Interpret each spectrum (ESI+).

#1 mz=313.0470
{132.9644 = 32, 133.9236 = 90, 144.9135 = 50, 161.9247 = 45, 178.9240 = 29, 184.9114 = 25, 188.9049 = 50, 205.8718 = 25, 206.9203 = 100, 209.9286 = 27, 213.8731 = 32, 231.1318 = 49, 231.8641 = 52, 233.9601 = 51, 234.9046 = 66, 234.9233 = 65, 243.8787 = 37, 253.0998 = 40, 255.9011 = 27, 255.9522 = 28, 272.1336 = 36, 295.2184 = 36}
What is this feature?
Reads as inorganic or metal-containing ion. Estimated probability 0.65. Retention time: 4.2 min.

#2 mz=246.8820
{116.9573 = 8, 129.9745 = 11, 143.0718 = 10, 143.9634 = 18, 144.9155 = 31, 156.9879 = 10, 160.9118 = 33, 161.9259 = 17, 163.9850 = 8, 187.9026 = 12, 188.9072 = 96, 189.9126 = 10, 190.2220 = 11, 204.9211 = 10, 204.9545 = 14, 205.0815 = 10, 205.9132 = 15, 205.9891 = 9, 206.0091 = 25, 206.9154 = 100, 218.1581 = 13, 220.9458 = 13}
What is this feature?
Reads as inorganic or metal-containing ion. Estimated probability 0.65. Retention time: 4.4 min.

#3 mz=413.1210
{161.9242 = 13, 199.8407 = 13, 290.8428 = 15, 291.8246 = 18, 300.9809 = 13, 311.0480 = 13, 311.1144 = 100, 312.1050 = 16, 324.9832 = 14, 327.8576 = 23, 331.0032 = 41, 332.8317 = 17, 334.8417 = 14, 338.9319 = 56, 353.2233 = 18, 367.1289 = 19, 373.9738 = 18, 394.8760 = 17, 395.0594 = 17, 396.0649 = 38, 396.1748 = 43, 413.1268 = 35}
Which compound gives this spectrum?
Ion formula probably C20H22NaO8+. This scan alone may not settle the call. Much of the strong signal is not assigned to this ion. Retention time: 4.3 min.

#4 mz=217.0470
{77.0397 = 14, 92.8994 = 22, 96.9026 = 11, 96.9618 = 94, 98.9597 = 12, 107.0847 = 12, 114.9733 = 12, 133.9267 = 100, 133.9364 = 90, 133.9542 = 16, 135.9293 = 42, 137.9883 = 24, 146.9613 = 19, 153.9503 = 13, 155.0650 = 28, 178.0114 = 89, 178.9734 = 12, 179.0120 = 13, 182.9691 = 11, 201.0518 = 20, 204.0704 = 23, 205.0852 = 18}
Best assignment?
Reads as inorganic or metal-containing ion. Estimated probability 0.65. Retention time: 4.4 min.

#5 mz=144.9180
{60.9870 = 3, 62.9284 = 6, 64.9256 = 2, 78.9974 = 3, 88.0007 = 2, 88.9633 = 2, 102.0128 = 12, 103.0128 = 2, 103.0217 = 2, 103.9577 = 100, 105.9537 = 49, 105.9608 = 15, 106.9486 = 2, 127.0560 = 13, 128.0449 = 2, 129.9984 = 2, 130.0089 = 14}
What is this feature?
Reads as inorganic or metal-containing ion. Estimated probability 0.80. Retention time: 4.6 min.

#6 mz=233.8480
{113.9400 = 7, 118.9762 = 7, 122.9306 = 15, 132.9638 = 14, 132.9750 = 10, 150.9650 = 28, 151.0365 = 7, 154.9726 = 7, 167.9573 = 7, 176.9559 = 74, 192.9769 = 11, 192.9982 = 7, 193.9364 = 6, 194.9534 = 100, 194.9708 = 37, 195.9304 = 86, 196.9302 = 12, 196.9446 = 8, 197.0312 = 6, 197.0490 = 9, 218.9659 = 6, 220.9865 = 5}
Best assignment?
Reads as inorganic or metal-containing ion. Estimated probability 0.65. Retention time: 4.2 min.

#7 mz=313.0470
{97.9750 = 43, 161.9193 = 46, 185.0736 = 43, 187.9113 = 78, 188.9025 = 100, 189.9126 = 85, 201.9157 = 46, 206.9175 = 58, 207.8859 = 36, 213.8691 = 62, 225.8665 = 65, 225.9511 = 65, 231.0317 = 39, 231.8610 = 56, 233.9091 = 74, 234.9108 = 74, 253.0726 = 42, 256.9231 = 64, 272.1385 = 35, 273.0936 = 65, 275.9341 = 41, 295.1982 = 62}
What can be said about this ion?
Reads as inorganic or metal-containing ion. Estimated probability 0.65. Retention time: 4.2 min.

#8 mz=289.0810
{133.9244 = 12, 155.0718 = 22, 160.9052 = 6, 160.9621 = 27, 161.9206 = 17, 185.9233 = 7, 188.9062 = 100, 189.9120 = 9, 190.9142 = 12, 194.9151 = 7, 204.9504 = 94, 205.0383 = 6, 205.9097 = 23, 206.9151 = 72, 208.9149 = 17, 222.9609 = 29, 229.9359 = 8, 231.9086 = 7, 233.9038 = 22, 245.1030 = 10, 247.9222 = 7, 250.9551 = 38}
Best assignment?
Reads as inorganic or metal-containing ion. Estimated probability 0.80. Retention time: 4.3 min.

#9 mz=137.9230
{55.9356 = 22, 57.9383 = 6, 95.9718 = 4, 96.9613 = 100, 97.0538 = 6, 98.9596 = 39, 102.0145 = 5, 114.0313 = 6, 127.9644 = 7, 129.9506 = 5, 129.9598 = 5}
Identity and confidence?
Reads as inorganic or metal-containing ion. Estimated probability 0.80. Retention time: 4.3 min.

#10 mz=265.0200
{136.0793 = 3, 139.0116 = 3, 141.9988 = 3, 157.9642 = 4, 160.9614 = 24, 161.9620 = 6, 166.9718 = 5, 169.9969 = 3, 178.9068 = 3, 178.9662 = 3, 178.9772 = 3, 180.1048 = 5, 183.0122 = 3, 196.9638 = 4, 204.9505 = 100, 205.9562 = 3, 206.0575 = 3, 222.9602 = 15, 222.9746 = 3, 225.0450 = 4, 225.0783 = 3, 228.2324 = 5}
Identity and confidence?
Formula candidates: C5H11N2NaO7P+ (47% of fragment height). Retention time: 4.6 min.

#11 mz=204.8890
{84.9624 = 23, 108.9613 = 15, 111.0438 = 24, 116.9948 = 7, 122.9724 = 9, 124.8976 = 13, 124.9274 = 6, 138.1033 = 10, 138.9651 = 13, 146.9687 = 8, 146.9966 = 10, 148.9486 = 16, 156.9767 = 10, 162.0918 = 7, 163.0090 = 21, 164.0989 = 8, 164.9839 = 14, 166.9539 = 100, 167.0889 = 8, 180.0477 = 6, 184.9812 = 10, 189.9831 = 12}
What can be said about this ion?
Reads as inorganic or metal-containing ion. Estimated probability 0.65. Retention time: 4.3 min.

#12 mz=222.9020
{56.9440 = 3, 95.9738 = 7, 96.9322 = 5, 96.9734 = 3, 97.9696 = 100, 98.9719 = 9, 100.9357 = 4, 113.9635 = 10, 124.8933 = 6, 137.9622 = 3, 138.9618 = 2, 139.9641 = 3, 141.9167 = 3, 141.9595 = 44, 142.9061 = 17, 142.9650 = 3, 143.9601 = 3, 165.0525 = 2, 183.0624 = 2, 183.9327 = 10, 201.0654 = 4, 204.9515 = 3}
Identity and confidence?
Reads as inorganic or metal-containing ion. Estimated probability 0.80. Retention time: 4.2 min.

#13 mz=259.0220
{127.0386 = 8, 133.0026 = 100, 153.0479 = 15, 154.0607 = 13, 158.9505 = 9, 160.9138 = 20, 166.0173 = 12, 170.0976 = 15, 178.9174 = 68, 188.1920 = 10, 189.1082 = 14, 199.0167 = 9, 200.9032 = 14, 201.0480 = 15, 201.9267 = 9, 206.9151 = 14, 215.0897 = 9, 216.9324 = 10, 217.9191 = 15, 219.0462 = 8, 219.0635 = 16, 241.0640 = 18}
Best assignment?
No annotation. Retention time: 4.3 min.

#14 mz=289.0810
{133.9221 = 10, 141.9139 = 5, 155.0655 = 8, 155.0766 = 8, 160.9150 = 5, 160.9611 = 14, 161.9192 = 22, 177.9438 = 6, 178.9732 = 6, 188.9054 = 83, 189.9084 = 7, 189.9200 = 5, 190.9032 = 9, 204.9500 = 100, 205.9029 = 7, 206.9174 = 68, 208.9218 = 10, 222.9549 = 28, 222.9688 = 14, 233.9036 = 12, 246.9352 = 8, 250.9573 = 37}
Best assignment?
Reads as inorganic or metal-containing ion. Estimated probability 0.80. Retention time: 4.3 min.

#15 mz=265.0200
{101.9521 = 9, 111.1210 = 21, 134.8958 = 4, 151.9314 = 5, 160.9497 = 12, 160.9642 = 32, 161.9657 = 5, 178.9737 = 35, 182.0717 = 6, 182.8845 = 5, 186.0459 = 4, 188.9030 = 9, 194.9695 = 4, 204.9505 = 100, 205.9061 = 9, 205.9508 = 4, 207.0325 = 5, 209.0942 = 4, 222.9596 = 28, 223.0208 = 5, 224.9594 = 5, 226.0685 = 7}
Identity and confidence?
Reads as inorganic or metal-containing ion. Estimated probability 0.65. Retention time: 4.5 min.

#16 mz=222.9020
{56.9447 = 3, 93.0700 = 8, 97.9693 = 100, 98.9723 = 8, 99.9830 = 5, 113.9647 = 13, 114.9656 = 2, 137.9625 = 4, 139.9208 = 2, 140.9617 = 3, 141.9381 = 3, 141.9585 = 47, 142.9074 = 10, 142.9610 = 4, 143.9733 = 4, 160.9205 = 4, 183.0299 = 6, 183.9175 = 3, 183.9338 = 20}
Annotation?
Reads as inorganic or metal-containing ion. Estimated probability 0.80. Retention time: 4.2 min.

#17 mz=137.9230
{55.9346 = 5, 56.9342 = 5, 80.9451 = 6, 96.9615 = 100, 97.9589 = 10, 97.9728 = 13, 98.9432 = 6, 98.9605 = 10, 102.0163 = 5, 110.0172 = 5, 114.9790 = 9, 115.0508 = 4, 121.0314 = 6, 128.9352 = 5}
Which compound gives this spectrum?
Reads as inorganic or metal-containing ion. Estimated probability 0.65. Retention time: 4.3 min.

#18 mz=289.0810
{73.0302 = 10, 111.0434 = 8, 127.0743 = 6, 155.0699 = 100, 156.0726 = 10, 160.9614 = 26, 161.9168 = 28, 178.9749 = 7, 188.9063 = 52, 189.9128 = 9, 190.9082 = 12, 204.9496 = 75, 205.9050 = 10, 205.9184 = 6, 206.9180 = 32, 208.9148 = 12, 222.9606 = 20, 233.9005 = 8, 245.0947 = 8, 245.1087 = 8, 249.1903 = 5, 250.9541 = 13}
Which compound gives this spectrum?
Reads as inorganic or metal-containing ion. Estimated probability 0.80. Retention time: 4.3 min.

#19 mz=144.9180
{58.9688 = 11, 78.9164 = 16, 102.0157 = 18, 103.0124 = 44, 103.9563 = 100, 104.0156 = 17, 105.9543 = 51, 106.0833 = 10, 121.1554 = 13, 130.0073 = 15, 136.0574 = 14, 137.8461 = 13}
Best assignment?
Reads as inorganic or metal-containing ion. Estimated probability 0.80. Retention time: 4.6 min.

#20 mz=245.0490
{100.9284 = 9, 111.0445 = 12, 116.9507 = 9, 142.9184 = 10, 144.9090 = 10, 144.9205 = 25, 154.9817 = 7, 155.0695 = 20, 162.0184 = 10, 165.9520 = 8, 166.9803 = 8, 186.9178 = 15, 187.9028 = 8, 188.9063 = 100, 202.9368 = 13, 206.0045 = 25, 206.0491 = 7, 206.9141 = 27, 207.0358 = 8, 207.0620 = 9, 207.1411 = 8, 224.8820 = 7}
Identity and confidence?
Reads as inorganic or metal-containing ion. Estimated probability 0.65. Retention time: 4.3 min.

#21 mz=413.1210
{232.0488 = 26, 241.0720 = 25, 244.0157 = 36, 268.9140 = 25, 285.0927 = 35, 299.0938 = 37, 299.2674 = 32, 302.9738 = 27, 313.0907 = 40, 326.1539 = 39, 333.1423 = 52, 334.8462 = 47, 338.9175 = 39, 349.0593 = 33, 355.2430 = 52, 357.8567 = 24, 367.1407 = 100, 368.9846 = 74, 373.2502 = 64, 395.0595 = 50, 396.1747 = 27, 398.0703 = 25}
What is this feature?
Ion formula probably C20H22NaO8+. This scan alone may not settle the call. Much of the strong signal is not assigned to this ion. Retention time: 4.3 min.

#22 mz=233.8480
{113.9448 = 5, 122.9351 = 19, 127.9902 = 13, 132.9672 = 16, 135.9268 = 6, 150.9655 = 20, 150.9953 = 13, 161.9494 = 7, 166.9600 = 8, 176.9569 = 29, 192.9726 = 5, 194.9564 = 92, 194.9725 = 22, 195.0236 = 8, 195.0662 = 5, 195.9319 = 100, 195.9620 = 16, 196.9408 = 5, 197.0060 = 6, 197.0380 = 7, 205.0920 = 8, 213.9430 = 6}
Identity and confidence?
Reads as inorganic or metal-containing ion. Estimated probability 0.65. Retention time: 4.2 min.

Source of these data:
Acquired on: Xevo TQ MS
Sample metadata: run type: blank
Project: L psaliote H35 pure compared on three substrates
Keywords: Hyperparasite fungi
